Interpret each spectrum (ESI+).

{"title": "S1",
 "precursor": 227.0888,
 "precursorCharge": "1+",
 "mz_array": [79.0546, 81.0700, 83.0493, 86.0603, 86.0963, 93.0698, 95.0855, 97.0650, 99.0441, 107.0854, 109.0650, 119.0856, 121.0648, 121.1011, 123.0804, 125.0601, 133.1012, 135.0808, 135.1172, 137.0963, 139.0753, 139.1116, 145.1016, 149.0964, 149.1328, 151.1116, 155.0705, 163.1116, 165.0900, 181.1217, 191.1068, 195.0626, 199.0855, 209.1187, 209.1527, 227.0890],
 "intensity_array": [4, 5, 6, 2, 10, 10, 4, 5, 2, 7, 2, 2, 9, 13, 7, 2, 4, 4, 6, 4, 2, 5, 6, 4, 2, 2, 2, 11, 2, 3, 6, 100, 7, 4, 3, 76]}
Best ion formula, uncertain: C9H16NaO5+. This scan alone may not settle the call. Estimated probability 0.82. Retention time: 2.2 min.
Peak assignments: 227.0890: precursor | 195.0626: C8H12NaO4+ (CH4O lost) | 135.0808: C9H11O+ (H5NaO4 lost) | 123.0804: C8H11O+ (CH5NaO4 lost) | 121.0648: C8H9O+ (CH7NaO4 lost) | 107.0854: C8H11+ (CH5NaO5 lost) | 97.0650: C6H9O+ (C3H7NaO4 lost) | 95.0855: C7H11+ (C2H5NaO5 lost) | 93.0698: C7H9+ (C2H7NaO5 lost) | 83.0493: C5H7O+ (C4H9NaO4 lost) | 81.0700: C6H9+ (C3H7NaO5 lost)

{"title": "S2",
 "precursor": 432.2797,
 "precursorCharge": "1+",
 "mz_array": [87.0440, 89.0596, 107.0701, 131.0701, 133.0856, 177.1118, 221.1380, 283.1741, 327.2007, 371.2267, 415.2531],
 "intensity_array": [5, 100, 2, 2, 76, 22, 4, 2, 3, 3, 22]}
[M+NH4]+ of C18H38O10, probably Nonaethylene glycol, OCCOCCOCCOCCOCCOCCOCCOCCOCCO. Class: Organooxygen compounds. Estimated probability 0.88. Retention time: 2.0 min.
Peak assignments: 415.2531: C18H39O10+ (NH3 lost) | 177.1118: C8H17O4+ | 133.0856: C6H13O3+ | 89.0596: C4H9O2+ | 87.0440: C4H7O2+
Possible structures for C18H38O10 [M+NH4]+ (probability): Nonaethylene glycol, OCCOCCOCCOCCOCCOCCOCCOCCOCCO (88%) | none of these (12%)

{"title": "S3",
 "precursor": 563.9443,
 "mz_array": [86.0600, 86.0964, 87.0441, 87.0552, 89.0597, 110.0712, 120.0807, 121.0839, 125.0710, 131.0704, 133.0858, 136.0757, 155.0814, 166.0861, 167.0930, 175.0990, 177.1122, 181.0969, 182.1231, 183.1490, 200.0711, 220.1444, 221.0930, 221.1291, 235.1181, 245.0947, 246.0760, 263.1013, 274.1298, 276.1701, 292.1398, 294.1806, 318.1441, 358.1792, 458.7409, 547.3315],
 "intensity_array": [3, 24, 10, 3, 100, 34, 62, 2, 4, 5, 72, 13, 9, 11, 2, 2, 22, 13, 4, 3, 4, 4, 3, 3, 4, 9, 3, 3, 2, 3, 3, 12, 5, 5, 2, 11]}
By mass alone: 155.0814 C7H11N2O2+, 136.0757 C8H10NO+, 133.0858 C6H13O3+, 120.0807 C8H10N+, 110.0712 C5H8N3+, 89.0597 C4H9O2+, 87.0441 C4H7O2+, 86.0964 C5H12N+. Retention time: 2.3 min.

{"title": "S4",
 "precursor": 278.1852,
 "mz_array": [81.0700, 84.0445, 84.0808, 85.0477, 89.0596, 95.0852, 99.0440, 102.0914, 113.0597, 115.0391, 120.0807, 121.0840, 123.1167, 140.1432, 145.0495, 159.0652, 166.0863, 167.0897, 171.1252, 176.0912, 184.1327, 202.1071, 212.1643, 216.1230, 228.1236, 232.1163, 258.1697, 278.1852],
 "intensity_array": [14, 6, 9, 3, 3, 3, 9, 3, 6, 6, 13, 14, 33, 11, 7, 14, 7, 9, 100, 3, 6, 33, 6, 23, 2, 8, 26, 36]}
By mass alone: 140.1432 C9H18N+, 123.1167 C9H15+, 120.0807 C8H10N+, 113.0597 C6H9O2+, 99.0440 C5H7O2+, 84.0808 C5H10N+, 84.0445 C4H6NO+, 81.0700 C6H9+. Retention time: 2.1 min.

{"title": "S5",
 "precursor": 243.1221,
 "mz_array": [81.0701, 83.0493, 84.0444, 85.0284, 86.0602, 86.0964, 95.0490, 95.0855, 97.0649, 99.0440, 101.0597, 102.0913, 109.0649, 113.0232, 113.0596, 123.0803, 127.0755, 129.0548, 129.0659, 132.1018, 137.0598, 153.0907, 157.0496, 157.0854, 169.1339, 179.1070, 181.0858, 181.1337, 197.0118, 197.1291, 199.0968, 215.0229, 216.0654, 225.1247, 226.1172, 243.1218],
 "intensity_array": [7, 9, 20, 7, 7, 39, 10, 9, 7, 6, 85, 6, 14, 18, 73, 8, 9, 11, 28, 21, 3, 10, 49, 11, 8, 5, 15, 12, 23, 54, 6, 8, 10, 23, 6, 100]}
By mass alone: 169.1339 C9H17N2O+, 132.1018 C6H14NO2+, 129.0548 C6H9O3+, 127.0755 C7H11O2+, 123.0803 C8H11O+, 113.0596 C6H9O2+, 113.0232 C5H5O3+, 109.0649 C7H9O+, 102.0913 C5H12NO+, 101.0597 C5H9O2+, 99.0440 C5H7O2+, 97.0649 C6H9O+, 95.0855 C7H11+, 95.0490 C6H7O+, 86.0964 C5H12N+, 86.0602 C4H8NO+, 85.0284 C4H5O2+, 84.0444 C4H6NO+, 83.0493 C5H7O+, 81.0701 C6H9+. Retention time: 2.3 min.

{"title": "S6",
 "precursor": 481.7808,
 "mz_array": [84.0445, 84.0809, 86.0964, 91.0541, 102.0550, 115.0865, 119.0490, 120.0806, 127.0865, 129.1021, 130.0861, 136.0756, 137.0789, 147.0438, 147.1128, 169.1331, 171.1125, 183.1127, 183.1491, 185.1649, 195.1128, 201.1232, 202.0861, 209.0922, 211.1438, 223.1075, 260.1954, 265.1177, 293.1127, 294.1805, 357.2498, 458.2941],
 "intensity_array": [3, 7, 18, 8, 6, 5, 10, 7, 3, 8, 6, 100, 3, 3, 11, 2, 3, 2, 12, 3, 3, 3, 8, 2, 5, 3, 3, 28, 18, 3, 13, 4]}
By mass alone: 147.1128 C6H15N2O2+, 136.0756 C8H10NO+, 130.0861 C6H12NO2+, 129.1021 C6H13N2O+, 120.0806 C8H10N+, 102.0550 C4H8NO2+, 91.0541 C7H7+, 86.0964 C5H12N+, 84.0809 C5H10N+. Retention time: 2.3 min.

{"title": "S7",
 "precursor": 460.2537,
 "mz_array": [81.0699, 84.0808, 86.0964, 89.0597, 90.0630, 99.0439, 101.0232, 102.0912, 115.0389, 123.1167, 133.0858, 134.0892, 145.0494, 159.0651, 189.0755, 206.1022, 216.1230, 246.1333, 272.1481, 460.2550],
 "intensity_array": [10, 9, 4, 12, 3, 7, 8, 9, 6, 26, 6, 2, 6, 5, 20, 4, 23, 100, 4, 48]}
Likely formula C22H37NO9 ([M+H]+, ion C22H38NO9+). Estimated probability 0.86. Retention time: 2.1 min.
Peak assignments: 460.2550: precursor | 272.1481: C13H22NO5+ (C9H16O4 lost) | 246.1333: C11H20NO5+ | 216.1230: C10H18NO4+ | 206.1022: C8H16NO5+ | 189.0755: C8H13O5+ | 159.0651: C7H11O4+ | 145.0494: C6H9O4+ | 133.0858: C6H13O3+ | 123.1167: C9H15+ | 115.0389: C5H7O3+ | 102.0912: C5H12NO+ | 101.0232: C4H5O3+ | 99.0439: C5H7O2+ | 89.0597: C4H9O2+ | 84.0808: C5H10N+ | 81.0699: C6H9+
Possible structures for C22H37NO9 [M+H]+ (probability): COC(=O)CCC(=O)OC1CC(C)(C)N(CCOC(=O)CCC(=O)OCCO)C(C)(C)C1 (in silico) (20%) | none of these (80%)

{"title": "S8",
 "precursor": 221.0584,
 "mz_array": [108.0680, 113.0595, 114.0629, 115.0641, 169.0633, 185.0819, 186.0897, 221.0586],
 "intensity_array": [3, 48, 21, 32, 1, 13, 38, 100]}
Best ion formula, uncertain: C10H10ClN4+. Retention time: 2.3 min.

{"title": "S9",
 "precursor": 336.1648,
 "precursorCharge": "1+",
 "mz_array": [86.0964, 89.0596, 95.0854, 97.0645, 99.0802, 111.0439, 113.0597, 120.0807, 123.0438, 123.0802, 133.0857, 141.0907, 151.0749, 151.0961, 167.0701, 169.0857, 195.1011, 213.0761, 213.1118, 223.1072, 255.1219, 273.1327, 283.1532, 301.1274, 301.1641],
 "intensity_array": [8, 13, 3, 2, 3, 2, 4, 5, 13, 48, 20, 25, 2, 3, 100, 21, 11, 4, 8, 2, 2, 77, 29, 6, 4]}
Likely formula C14H22O8 ([M+NH4]+, ion C14H26NO8+). Estimated probability 0.86. Retention time: 2.2 min.
Peak assignments: 301.1274: C14H21O7+ (H2O + NH3 lost) | 273.1327: C13H21O6+ (CH5NO2 lost) | 213.1118: C11H17O4+ (C3H9NO4 lost) | 195.1011: C11H15O3+ (C3H11NO5 lost) | 169.0857: C9H13O3+ (C5H13NO5 lost) | 167.0701: C9H11O3+ (C5H15NO5 lost) | 141.0907: C8H13O2+ (C6H13NO6 lost) | 133.0857: C6H13O3+ | 123.0802: C8H11O+ | 123.0438: C7H7O2+ | 89.0596: C4H9O2+

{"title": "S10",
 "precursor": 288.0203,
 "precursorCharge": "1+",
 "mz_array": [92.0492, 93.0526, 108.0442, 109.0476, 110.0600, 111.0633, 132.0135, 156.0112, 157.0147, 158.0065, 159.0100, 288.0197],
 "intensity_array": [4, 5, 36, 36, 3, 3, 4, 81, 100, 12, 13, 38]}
[M+H]+ of C10H10ClN3O3S, probably Cc1onc(NS(=O)(=O)c2ccc(N)cc2)c1Cl. Estimated probability 0.73. Retention time: 2.3 min.
Peak assignments: 288.0197: precursor | 159.0100: C6H7O3S+ (C4H4ClN3 lost) | 156.0112: C6H6NO2S+ (C4H5ClN2O lost) | 108.0442: C6H6NO+ (C4H5ClN2O2S lost) | 92.0492: C6H6N+ (C4H5ClN2O3S lost)
Possible structures for C10H10ClN3O3S [M+H]+ (probability): Cc1onc(NS(=O)(=O)c2ccc(N)cc2)c1Cl (73%) | none of these (27%)

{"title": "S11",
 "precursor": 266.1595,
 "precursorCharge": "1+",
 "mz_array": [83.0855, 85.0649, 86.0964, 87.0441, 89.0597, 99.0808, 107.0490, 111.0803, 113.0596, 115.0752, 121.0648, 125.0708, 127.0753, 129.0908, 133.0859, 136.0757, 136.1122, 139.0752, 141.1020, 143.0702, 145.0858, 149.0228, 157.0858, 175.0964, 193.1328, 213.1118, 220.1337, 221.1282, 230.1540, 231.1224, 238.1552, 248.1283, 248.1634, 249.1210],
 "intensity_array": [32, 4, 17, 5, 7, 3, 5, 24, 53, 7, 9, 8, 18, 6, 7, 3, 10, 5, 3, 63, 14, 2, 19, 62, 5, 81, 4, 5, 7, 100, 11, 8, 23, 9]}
Tentatively the lipid MG 8:1;O2 (C11H20O6, [M+NH4]+). Estimated probability 0.79. Retention time: 2.1 min.
Peak assignments: 231.1224: C11H19O5+ (H2O + NH3 lost) | 213.1118: C11H17O4+ (2 H2O + NH3 lost) | 175.0964: C8H15O4+ (C3H9NO2 lost) | 157.0858: C8H13O3+ (C3H11NO3 lost) | 145.0858: C7H13O3+ (C4H11NO3 lost) | 143.0702: C7H11O3+ (C4H13NO3 lost) | 139.0752: C8H11O2+ (C3H13NO4 lost) | 133.0859: C6H13O3+ (C5H11NO3 lost) | 129.0908: C7H13O2+ (C4H11NO4 lost) | 127.0753: C7H11O2+ (C4H13NO4 lost) | 121.0648: C8H9O+ (C3H15NO5 lost) | 115.0752: C6H11O2+ (C5H13NO4 lost) | 113.0596: C6H9O2+ (C5H15NO4 lost) | 111.0803: C7H11O+ (C4H13NO5 lost) | 107.0490: C7H7O+ (C4H17NO5 lost) | 89.0597: C4H9O2+ (C7H15NO4 lost) | 87.0441: C4H7O2+ (C7H17NO4 lost) | 85.0649: C5H9O+ (C6H15NO5 lost) | 83.0855: C6H11+ (C5H13NO6 lost)

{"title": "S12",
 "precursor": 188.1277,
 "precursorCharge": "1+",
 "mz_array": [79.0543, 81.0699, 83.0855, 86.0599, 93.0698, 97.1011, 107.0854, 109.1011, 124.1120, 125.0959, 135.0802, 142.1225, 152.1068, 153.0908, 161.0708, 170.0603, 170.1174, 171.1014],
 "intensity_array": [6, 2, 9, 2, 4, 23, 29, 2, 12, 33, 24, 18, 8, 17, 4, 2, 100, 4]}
[M+H]+ of C9H17NO3; best candidate, uncertain: 9-amino-9-oxononanoic acid, NC(=O)CCCCCCCC(=O)O. Class: Fatty Acyls. Estimated probability 0.53. Retention time: 2.0 min.
Peak assignments: 170.1174: C9H16NO2+ (H2O lost) | 153.0908: C9H13O2+ (H2O + NH3 lost) | 152.1068: C9H14NO+ (2 H2O lost) | 142.1225: C8H16NO+ (CH2O2 lost) | 135.0802: C9H11O+ (2 H2O + NH3 lost) | 125.0959: C8H13O+ (CH5NO2 lost) | 124.1120: C8H14N+ (CH2O2 + H2O lost) | 107.0854: C8H11+ (CH7NO3 lost) | 97.1011: C7H13+ (C2H5NO3 lost) | 83.0855: C6H11+ (C3H7NO3 lost) | 79.0543: C6H7+ (C3H11NO3 lost)
Possible structures for C9H17NO3 [M+H]+ (probability): 9-amino-9-oxononanoic acid, NC(=O)CCCCCCCC(=O)O (53%) | 8-amino-7-oxononanoic acid, CC(N)C(=O)CCCCCC(=O)O (7%) | 8-amino-2-methyl-8-oxooctanoic acid, CC(CCCCCC(N)=O)C(=O)O (5%) | none of these (35%)

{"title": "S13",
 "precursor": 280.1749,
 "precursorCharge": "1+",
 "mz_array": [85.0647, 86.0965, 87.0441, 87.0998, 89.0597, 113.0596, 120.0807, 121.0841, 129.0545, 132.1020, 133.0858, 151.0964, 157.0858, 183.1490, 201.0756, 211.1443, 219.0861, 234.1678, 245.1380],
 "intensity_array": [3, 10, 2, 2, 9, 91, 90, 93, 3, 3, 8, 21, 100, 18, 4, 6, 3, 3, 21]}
The ion is C12H26NO6+. Estimated probability 0.99. Retention time: 2.1 min.
Peak assignments: 245.1380: C12H21O5+ (H2O + NH3 lost) | 151.0964: C6H15O4+ (C6H11NO2 lost) | 133.0858: C6H13O3+ (C6H13NO3 lost) | 113.0596: C6H9O2+ (C6H17NO4 lost) | 89.0597: C4H9O2+ (C8H17NO4 lost)

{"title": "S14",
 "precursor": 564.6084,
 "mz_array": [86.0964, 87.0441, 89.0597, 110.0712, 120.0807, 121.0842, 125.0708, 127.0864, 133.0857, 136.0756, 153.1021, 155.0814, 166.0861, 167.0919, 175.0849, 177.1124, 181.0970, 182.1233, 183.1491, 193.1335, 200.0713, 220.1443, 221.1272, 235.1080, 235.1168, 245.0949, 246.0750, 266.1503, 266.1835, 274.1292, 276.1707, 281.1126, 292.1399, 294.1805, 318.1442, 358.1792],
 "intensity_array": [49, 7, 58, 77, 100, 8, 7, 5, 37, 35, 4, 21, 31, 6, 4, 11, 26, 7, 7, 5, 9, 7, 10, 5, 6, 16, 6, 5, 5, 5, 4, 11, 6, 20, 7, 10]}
By mass alone: 155.0814 C7H11N2O2+, 136.0756 C8H10NO+, 133.0857 C6H13O3+, 127.0864 C6H11N2O+, 125.0708 C6H9N2O+, 120.0807 C8H10N+, 110.0712 C5H8N3+, 89.0597 C4H9O2+, 87.0441 C4H7O2+, 86.0964 C5H12N+. Retention time: 2.3 min.

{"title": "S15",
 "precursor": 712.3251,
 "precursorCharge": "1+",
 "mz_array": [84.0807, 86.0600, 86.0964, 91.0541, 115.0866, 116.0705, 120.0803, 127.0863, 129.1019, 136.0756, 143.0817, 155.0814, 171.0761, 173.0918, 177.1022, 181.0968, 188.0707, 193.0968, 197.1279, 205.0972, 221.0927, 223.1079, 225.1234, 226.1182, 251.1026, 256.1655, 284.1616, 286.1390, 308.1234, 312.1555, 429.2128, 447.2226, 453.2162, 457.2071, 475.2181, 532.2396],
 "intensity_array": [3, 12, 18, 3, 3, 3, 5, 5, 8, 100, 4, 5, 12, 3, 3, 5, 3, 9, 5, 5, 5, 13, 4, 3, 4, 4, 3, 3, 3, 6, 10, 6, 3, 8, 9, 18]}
Likely formula C34H45N7O10 ([M+H]+, ion C34H46N7O10+). Estimated probability 0.87. Retention time: 2.3 min.
Peak assignments: 532.2396: C25H34N5O8+ (C9H12N2O2 lost) | 475.2181: C23H31N4O7+ | 223.1079: C11H15N2O3+ | 221.0927: C11H13N2O3+ | 205.0972: C11H13N2O2+ | 197.1279: C10H17N2O2+ | 193.0968: C10H13N2O2+ | 181.0968: C9H13N2O2+ | 171.0761: C7H11N2O3+ | 155.0814: C7H11N2O2+ | 143.0817: C6H11N2O2+ | 136.0756: C8H10NO+ | 129.1019: C6H13N2O+ | 127.0863: C6H11N2O+ | 120.0803: C8H10N+ | 86.0964: C5H12N+ | 86.0600: C4H8NO+
Possible structures for C34H45N7O10 [M+H]+ (probability): CC(C)CC(NC(=O)C1CCC(=O)N1)C(=O)NC(CO)C(=O)NC(Cc1ccc(O)cc1)C(=O)NCC(=O)NC(Cc1ccc(O)cc1)C(N)=O (in silico) (11%) | CCC(C)C(NC(=O)C1CCC(=O)N1)C(=O)NC(CO)C(=O)NC(Cc1ccc(O)cc1)C(=O)NCC(=O)NC(Cc1ccc(O)cc1)C(N)=O (in silico) (3%) | none of these (86%)

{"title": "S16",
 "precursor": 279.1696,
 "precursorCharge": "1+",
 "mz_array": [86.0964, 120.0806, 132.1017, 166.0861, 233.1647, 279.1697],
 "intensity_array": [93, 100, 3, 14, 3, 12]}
[M+H]+ of C15H22N2O3; a weak lead is H-Leu-Phe-OH, CC(C)CC(N)C(=O)NC(Cc1ccccc1)C(=O)O or something close to it. Class: Carboxylic acids and derivatives. Estimated probability 0.53. Retention time: 2.1 min.
Peak assignments: 279.1697: precursor | 166.0861: C9H12NO2+ (C6H11NO lost) | 120.0806: C8H10N+ (C7H13NO3 lost) | 86.0964: C5H12N+ (C10H11NO3 lost)
Possible structures for C15H22N2O3 [M+H]+ (probability): H-Leu-Phe-OH, CC(C)CC(N)C(=O)NC(Cc1ccccc1)C(=O)O (53%) | H-Ile-Phe, CCC(C)C(N)C(=O)NC(Cc1ccccc1)C(=O)O (6%) | none of these (41%)

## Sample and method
Organism: Homo sapiens
Instrument: Q Exactive
Preparation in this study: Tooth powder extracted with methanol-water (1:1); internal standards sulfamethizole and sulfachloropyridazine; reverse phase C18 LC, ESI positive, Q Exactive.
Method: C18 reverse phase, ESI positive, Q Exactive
Clinical group: no disease reported
Extract: methanol-water (1:1)
Material: tooth powder
Project: phase2 1000 teeth
